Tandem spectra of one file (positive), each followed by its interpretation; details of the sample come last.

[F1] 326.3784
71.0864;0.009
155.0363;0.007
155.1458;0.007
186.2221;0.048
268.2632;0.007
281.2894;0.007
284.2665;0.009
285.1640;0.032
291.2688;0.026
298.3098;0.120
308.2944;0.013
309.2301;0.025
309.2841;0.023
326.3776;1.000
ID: Tentative composition C22H48N+. Retention 1.9 min.

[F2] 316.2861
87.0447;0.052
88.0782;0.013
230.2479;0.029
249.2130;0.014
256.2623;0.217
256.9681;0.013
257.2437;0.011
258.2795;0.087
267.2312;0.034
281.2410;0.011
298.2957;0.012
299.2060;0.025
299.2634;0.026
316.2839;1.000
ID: Tentative formulas, best first: C18H38NO3+ (score 0.61, explains 46%). If C18H38NO3+: main product ions: 267.2312 C17H31O2+, 258.2795 C16H36NO+, 256.2623 C16H34NO+, 230.2479 C14H32NO+, 87.0447 C4H7O2+. Retention 1.9 min.

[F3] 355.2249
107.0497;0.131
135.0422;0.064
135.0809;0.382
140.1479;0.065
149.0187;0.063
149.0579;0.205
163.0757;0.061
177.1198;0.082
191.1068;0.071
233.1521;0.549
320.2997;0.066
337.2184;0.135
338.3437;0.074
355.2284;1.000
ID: Tentative composition C23H31O3+. Retention 1.9 min.

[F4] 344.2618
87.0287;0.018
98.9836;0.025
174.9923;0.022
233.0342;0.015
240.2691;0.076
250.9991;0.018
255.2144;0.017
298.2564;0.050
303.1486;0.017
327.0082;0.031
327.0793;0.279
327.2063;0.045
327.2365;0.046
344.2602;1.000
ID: Ion C19H38NO2S+, likely [M+H]+ of C19H37NO2S; structure open. Retention 1.8 min.

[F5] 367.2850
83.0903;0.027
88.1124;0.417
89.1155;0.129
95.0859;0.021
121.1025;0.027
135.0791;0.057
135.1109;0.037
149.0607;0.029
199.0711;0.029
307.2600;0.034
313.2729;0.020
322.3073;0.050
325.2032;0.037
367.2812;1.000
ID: By mass alone: 95.0859 C7H11+, 88.1124 C5H14N+. Retention 1.9 min.

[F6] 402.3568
270.3287;0.011
283.2627;0.736 [C18H35O2+]
301.1461;0.012
325.2780;0.009
343.1957;0.244
343.2721;0.008
385.3078;0.015
402.3564;1.000 [C23H48NO4+ precursor]
ID: Tentative composition C23H48NO4+. Retention 1.8 min.
Possible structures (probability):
0.11 2-hexadecanoyloxyethyl-bis(2-hydroxyethyl)-methylazanium, CCCCCCCCCCCCCCCC(=O)OCC[N+](C)(CCO)CCO as [M]+
0.08 2-(2-prop-2-enoxyethoxy)ethyl hexadecanoate, C=CCOCCOCCOC(=O)CCCCCCCCCCCCCCC as [M+NH4]+
0.04 2-[2-[2-(methylamino)ethoxy]ethoxy]ethyl hexadecanoate, CCCCCCCCCCCCCCCC(=O)OCCOCCOCCNC as [M+H]+
0.77 other

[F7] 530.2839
104.1092;0.075
120.9665;0.145
164.0101;0.309
358.3132;0.095
367.2864;0.523 [C22H39O4+]
389.2677;0.393 [C22H38NaO4+]
389.3062;0.949
441.2324;0.334
441.2548;0.055
487.2447;1.000 [C22H41NaO8P+ (C2H5N lost)]
493.3644;0.054
500.8080;0.075
512.3158;0.385
528.6282;0.051
ID: Ion C24H46NNaO8P+, likely [M+Na]+ of C24H46NO8P; structure open. Retention 1.9 min.

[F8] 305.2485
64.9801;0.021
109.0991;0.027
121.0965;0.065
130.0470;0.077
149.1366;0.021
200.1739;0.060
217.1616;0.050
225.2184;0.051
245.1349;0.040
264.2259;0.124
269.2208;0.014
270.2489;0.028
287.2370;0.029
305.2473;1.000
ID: Tentative composition C20H33O2+. The call may need more than this one scan. Retention 1.8 min.

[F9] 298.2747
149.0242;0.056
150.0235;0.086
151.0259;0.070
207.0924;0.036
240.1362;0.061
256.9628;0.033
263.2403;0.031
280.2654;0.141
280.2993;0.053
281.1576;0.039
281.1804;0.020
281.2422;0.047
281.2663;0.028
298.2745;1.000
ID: Ion formula C18H36NO2+; adduct and structure open. Retention 1.9 min.

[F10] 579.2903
282.2789;0.045
283.2826;0.041
300.2917;0.042
301.1396;1.000 [C16H22NaO4+]
301.2942;0.045
457.2105;0.020
458.2074;0.072
519.2587;0.104
579.2917;0.237 [C32H44NaO8+ precursor]
ID: Ion formula C32H44NaO8+; adduct and structure open. A better scan would help confirm this. Retention 1.7 min.

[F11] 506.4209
228.2682;1.000 [C15H34N+]
365.3060;0.152 [C23H41O3+]
447.2820;0.010
471.2972;0.021
489.2959;0.011
506.4205;0.159 [C31H56NO4+ precursor]
ID: Tentative composition C31H56NO4+. A better scan would help confirm this. Retention 1.9 min.

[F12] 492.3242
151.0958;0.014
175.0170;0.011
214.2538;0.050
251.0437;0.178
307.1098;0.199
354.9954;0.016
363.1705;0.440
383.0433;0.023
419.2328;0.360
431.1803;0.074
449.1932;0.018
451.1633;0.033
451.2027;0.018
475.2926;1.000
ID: Tentative composition C28H47NO4P+. Another ion of the same compound would help confirm this. Retention 1.7 min.

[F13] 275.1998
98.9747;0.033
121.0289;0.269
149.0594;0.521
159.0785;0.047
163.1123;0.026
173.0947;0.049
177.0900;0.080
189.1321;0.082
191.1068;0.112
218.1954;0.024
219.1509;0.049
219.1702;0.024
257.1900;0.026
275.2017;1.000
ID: Tentative formulas, best first: C18H27O2+ (score 0.84, explains 47%). If C18H27O2+: peaks explained: 257.1900 C18H25O+, 191.1068 C12H15O2+, 163.1123 C11H15O+, 149.0594 C9H9O2+, 121.0289 C7H5O2+. Retention 1.9 min.

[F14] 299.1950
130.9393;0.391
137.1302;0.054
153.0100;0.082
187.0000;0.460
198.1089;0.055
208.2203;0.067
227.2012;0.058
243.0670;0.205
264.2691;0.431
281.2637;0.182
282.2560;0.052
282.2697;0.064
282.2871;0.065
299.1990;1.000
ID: No confident match or formula. Retention 1.7 min.

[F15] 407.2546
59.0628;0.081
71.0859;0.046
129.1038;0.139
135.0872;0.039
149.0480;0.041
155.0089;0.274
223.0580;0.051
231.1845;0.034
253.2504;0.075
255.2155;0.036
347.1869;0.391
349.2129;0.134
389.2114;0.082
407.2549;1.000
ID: By mass alone: 71.0859 C5H11+. Retention 1.8 min.

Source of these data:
Source: Mus musculus
Treatment: high-fat diet plus streptozotocin
Strain: C57BL/6
Material: dorsal root ganglia
Time: 24 weeks of age
Dataset: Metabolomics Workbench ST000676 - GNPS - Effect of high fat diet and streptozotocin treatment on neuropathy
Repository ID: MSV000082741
